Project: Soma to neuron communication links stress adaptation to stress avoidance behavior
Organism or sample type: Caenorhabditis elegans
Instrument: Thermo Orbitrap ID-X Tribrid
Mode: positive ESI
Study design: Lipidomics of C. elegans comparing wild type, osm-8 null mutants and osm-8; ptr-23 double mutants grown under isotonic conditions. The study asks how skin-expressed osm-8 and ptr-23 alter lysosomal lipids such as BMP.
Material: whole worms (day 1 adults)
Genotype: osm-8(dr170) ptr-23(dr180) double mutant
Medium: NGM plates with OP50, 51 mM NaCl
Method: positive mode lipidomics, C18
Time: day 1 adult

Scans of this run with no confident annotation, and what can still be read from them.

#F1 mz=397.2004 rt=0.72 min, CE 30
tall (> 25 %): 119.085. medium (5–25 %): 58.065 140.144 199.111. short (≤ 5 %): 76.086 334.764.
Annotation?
The ion is C24H29O5+. This scan alone may not settle the call. (p = 0.94).
Structure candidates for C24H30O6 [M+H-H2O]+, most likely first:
  Dimethyldibenzylidene sorbitol, Cc1ccc(C2OC3COC(c4ccc(C)c(C)c4)OC3C(C(O)CO)O2)cc1C (0.17)
  Cc1ccc(C)c(C2OC3COC(c4cc(C)ccc4C)OC3C(C(O)CO)O2)c1 (0.06)
  not listed (0.77)
Assigned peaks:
  119.085: C9H11+
  199.111: C14H15O+

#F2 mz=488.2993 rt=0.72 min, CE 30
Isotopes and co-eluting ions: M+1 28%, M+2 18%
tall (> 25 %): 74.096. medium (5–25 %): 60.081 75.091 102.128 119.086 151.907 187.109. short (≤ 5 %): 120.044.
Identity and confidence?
Ion formula probably C28H42NO6+. This scan alone may not settle the call. (p = 0.83).
Assigned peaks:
  60.081: C3H10N+
  74.096: C4H12N+
  102.128: C6H16N+
  119.086: C9H11+
  120.044: C7H6NO+

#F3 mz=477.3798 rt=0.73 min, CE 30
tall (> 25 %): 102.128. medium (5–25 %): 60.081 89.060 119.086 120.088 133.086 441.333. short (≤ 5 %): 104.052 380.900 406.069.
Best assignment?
By mass alone: 133.086 C6H13O3+, 119.086 C9H11+, 102.128 C6H16N+, 89.060 C4H9O2+, 60.081 C3H10N+. Commonly read as 133.086 (polyethylene glycol unit), though other structures fit. No formula scored well. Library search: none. The spectrum may be mixed.

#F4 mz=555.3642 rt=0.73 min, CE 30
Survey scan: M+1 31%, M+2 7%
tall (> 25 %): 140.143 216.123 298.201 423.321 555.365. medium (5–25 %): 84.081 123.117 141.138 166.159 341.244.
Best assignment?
C29H51N2O8+; most likely C29H50N2O8 as [M+H]+. No structure assigned. This scan alone may not settle the call. (p = 0.83).
Assigned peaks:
  84.081: C5H10N+
  123.117: C9H15+
  140.143: C9H18N+
  141.138: C8H17N2+
  166.159: C11H20N+
  216.123: C10H18NO4+
  298.201: C16H28NO4+
  423.321: C24H43N2O4+
  555.365: C29H51N2O8+ precursor

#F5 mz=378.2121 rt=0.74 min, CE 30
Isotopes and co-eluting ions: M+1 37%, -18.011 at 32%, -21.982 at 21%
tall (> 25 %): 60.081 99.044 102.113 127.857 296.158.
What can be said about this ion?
Ion formula probably C17H32NO8+. This scan alone may not settle the call. (p = 0.87).
Assigned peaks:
  60.081: C3H10N+
  99.044: C5H7O2+

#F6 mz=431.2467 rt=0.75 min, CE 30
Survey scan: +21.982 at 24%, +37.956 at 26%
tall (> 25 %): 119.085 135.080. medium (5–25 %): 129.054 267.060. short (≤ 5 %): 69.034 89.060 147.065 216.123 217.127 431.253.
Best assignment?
The ion is C21H36NO8+. What was isolated is the M+1 isotope of that ion. (p = 0.97)

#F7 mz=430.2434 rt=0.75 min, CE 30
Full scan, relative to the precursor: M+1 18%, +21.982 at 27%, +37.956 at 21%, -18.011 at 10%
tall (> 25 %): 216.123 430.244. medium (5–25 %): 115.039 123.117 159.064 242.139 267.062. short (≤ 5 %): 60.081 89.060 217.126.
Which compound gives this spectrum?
[M+H]+ of C21H35NO8, probably COC(=O)CCC(=O)OCCN1C(C)(C)CC(OC(=O)CCC(=O)OC)CC1(C)C. (p = 0.76).
Structure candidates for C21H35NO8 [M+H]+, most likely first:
  COC(=O)CCC(=O)OCCN1C(C)(C)CC(OC(=O)CCC(=O)OC)CC1(C)C (0.76)
  not listed (0.24)
Assigned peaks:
  60.081: C3H10N+
  115.039: C5H7O3+
  123.117: C9H15+
  159.064: C7H11O4+
  216.123: C10H18NO4+
  430.244: C21H36NO8+ precursor

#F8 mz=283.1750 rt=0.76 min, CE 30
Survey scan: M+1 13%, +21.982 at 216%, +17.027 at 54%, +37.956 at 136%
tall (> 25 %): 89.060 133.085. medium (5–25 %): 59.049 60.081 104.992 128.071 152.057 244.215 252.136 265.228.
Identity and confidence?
[M+H]+ of C12H26O7; best candidate, uncertain: Hexaethylene glycol, OCCOCCOCCOCCOCCOCCO. Class: Organooxygen compounds. (p = 0.62).
Structure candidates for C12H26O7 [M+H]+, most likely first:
  Hexaethylene glycol, OCCOCCOCCOCCOCCOCCO (0.62)
  not listed (0.38)
Assigned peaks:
  59.049: C3H7O+
  89.060: C4H9O2+
  133.085: C6H13O3+

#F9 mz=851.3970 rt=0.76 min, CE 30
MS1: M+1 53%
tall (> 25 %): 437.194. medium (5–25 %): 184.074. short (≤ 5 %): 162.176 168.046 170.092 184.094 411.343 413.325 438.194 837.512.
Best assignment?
Ion formula probably C48H60NaO12+. (p = 0.73).
Assigned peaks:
  184.074: C9H12O4+•
  437.194: C24H30NaO6+

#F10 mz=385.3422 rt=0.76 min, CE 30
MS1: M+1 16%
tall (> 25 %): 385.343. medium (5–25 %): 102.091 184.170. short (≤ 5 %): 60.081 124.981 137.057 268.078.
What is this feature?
Ion formula probably C22H45N2O3+. This scan alone may not settle the call. (p = 0.73).
Assigned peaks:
  60.081: C3H10N+
  102.091: C5H12NO+
  184.170: C11H22NO+
  385.343: C22H45N2O3+ precursor

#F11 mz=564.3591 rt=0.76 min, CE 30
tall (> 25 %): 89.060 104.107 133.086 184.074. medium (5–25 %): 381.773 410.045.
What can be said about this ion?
By mass alone: 133.086 C6H13O3+, 104.107 C5H14NO+, 89.060 C4H9O2+. Commonly read as 133.086 (polyethylene glycol unit), 104.107 (choline), 89.060 (polyethylene glycol unit), though other structures fit. No formula scored well. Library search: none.

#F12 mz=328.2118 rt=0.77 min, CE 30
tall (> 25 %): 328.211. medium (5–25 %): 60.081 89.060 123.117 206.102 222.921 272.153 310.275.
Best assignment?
Ion formula probably C17H30NO5+. This scan alone may not settle the call. (p = 0.87) The spectrum may be mixed.
Assigned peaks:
  60.081: C3H10N+
  123.117: C9H15+
  206.102: C8H16NO5+
  328.211: C17H30NO5+ precursor

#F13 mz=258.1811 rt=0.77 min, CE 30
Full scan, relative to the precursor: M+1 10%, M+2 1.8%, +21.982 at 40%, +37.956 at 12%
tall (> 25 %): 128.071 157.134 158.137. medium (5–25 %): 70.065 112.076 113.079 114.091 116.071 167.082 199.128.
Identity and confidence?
Ion formula probably C12H24N3O3+. This scan alone may not settle the call. (p = 0.75).
Assigned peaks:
  70.065: C4H8N+
  112.076: C6H10NO+
  114.091: C6H12NO+
  116.071: C5H10NO2+
  128.071: C6H10NO2+
  157.134: C8H17N2O+

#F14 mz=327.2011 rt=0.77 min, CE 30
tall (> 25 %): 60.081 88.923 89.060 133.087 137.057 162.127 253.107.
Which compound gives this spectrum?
[M+H]+ of C14H30O8; best candidate, uncertain: heptaethylene glycol, OCCOCCOCCOCCOCCOCCOCCO. The spectrum may be mixed.

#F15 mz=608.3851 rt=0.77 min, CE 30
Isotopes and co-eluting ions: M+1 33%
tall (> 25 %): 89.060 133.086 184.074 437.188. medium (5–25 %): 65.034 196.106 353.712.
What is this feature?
By mass alone: 133.086 C6H13O3+, 89.060 C4H9O2+. Commonly read as 133.086 (polyethylene glycol unit), 89.060 (polyethylene glycol unit), though other structures fit. No formula scored well. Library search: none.

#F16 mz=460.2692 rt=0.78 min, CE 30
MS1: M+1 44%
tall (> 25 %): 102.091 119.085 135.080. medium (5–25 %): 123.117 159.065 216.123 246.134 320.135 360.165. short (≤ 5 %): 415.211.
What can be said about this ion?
Ranked ion formulas (unconfirmed): C26H38NO6+, score 0.77. Assuming C26H38NO6+: peaks explained: 216.123 C10H18NO4+, 159.065 C7H11O4+, 135.080 C9H11O+, 123.117 C9H15+, 119.085 C9H11+, 102.091 C5H12NO+. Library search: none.

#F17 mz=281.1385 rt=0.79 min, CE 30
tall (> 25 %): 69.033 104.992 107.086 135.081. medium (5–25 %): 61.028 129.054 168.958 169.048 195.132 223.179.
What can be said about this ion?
Ion formula probably C15H21O5+. (p = 0.53) The spectrum may be mixed.
Assigned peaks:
  61.028: C2H5O2+
  69.033: C4H5O+
  107.086: C8H11+
  129.054: C6H9O3+
  135.081: C9H11O+

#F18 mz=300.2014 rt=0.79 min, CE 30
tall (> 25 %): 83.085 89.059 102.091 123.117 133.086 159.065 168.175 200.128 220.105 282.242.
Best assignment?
The ion is C12H30NO7+. Class: Organooxygen compounds. This scan alone may not settle the call. (p = 0.98) The spectrum may be mixed.
Assigned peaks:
  83.085: C6H11+
  89.059: C4H9O2+
  123.117: C9H15+
  133.086: C6H13O3+
  159.065: C7H11O4+
  168.175: C11H22N+
  200.128: C10H18NO3+

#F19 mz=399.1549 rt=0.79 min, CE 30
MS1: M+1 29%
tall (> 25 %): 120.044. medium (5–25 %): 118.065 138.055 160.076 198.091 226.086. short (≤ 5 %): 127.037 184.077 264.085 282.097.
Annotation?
[M+H]+ of C21H22N2O6; best candidate, uncertain: Nc1ccccc1C(=O)OCC1OC(n2ccc3ccccc32)C(O)C(O)C1O. (p = 0.66).
Structure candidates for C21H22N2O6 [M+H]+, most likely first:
  Nc1ccccc1C(=O)OCC1OC(n2ccc3ccccc32)C(O)C(O)C1O (0.66)
  not listed (0.34)
Assigned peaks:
  118.065: C8H8N+
  120.044: C7H6NO+
  138.055: C7H8NO2+
  160.076: C10H10NO+
  198.091: C13H12NO+
  226.086: C14H12NO2+

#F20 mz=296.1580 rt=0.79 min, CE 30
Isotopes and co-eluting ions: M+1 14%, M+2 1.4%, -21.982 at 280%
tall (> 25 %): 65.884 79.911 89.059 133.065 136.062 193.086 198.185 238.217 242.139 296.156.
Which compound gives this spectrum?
Ion formula probably C12H23N3NaO4+. This ion alone may not settle the call. (p = 0.79).
Assigned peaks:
  89.059: C4H9O2+
  133.065: C9H9O+
  136.062: C7H8N2O+•
  193.086: C11H13O3+
  242.139: C12H20NO4+ (loss of H3N2Na)
  296.156: C12H23N3NaO4+ precursor

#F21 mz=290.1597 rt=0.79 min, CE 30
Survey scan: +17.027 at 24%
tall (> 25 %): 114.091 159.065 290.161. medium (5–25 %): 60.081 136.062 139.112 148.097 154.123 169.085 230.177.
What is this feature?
By mass alone: 159.065 C7H11O4+, 148.097 C6H14NO3+, 136.062 C5H6N5+, 114.091 C6H12NO+, 60.081 C3H10N+. Commonly read as 136.062 (protonated adenine), though other structures fit. No formula scored well. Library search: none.

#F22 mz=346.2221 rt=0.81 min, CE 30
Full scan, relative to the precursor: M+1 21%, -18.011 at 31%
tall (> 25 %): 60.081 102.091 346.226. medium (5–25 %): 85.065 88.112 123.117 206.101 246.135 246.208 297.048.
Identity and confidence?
Ranked ion formulas (unconfirmed): C17H32NO6+, score 0.71. Assuming C17H32NO6+: peaks explained: 206.101 C8H16NO5+, 123.117 C9H15+, 102.091 C5H12NO+, 88.112 C5H14N+, 85.065 C5H9O+, 60.081 C3H10N+. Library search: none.

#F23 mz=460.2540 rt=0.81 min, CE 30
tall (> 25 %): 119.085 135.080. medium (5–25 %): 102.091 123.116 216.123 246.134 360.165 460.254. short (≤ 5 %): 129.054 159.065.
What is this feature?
Ranked ion formulas (unconfirmed): C22H38NO9+, score 0.91. Assuming C22H38NO9+: fragment formulas: 360.165 C16H26NO8+, 246.134 C11H20NO5+, 216.123 C10H18NO4+, 159.065 C7H11O4+, 135.080 C9H11O+, 129.054 C6H9O3+, 123.116 C9H15+, 119.085 C9H11+. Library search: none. The spectrum may be mixed.

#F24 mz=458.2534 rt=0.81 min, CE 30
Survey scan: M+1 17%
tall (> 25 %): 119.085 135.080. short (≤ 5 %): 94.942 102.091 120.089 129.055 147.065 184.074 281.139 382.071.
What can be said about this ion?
Ranked ion formulas (unconfirmed): C26H36NO6+, score 0.78. Assuming C26H36NO6+: assigned ions: 147.065 C6H11O4+, 135.080 C9H11O+, 129.055 C6H9O3+, 119.085 C9H11+, 102.091 C5H12NO+. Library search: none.

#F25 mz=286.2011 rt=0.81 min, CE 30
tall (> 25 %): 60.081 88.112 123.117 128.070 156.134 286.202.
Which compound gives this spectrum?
The ion is C15H28NO4+. This scan alone may not settle the call. (p = 0.96) The spectrum may be mixed.
Assigned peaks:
  60.081: C3H10N+
  88.112: C5H14N+
  123.117: C9H15+
  128.070: C6H10NO2+
  286.202: C15H28NO4+ precursor

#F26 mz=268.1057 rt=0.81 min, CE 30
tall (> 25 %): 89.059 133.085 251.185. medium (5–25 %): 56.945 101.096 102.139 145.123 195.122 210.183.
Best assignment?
By mass alone: 133.085 C6H13O3+, 101.096 C6H13O+, 89.059 C4H9O2+. Commonly read as 133.085 (polyethylene glycol unit), 89.059 (polyethylene glycol unit), though other structures fit. No formula scored well. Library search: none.

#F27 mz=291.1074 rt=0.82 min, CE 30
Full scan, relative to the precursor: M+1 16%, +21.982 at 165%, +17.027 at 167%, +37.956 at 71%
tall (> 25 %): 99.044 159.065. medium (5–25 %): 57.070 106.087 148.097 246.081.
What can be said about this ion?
The ion is C12H19O8+. This scan alone may not settle the call. (p = 0.93).
Assigned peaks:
  57.070: C4H9+
  99.044: C5H7O2+
  159.065: C7H11O4+

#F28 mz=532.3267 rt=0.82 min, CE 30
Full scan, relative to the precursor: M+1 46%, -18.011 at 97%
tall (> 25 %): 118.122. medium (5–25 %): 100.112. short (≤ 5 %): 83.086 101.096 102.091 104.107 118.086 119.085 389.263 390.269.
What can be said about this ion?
Ion formula probably C30H46NO7+. This ion alone may not settle the call. (p = 0.71).
Assigned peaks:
  100.112: C6H14N+
  118.122: C6H16NO+

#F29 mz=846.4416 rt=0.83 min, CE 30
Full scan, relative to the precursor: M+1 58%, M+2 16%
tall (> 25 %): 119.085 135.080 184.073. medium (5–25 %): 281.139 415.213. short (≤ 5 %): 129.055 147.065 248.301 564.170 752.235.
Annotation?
By mass alone: 135.080 C9H11O+, 119.085 C9H11+. No formula scored well. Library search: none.

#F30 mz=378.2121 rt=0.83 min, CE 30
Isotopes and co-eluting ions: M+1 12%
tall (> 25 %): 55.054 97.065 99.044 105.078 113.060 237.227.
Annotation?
The ion is C17H32NO8+. This scan alone may not settle the call. (p = 0.96).
Assigned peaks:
  55.054: C4H7+
  97.065: C6H9O+
  99.044: C5H7O2+
  113.060: C6H9O2+

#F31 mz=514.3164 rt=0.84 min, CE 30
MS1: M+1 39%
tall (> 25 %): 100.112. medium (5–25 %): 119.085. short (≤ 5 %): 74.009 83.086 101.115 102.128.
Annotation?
Ion formula probably C30H44NO6+. (p = 0.81).
Assigned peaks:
  83.086: C6H11+
  100.112: C6H14N+
  119.085: C9H11+

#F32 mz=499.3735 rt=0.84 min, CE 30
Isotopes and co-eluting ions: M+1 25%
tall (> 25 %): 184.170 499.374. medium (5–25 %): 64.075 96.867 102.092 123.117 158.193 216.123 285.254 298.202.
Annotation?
Ion formula probably C27H51N2O6+. (p = 0.56).
Structure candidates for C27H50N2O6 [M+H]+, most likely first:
  CCON1C(C)(C)CC(OC(=O)CCCC(=O)OC2CC(C)(C)N(OCC)C(C)(C)C2)CC1(C)C (0.15)
  CCCON1C(C(C)C)CC(OC(=O)CC(=O)OC2CC(C(C)C)N(OC)C(C)(C)C2)CC1(C)C (0.05)
  not listed (0.80)
Assigned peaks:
  102.092: C5H12NO+
  123.117: C9H15+
  184.170: C11H22NO+
  216.123: C10H18NO4+
  499.374: C27H51N2O6+ precursor

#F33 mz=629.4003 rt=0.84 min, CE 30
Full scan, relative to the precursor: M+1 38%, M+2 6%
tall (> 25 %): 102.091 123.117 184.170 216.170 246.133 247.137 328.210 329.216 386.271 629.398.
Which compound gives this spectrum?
By mass alone: 123.117 C9H15+, 102.091 C5H12NO+. No formula scored well. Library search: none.

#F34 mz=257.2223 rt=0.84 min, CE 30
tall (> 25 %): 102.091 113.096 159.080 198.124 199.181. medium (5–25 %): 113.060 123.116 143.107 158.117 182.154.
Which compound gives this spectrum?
Ion formula probably C14H29N2O2+. This scan alone may not settle the call. The spectrum may be mixed.
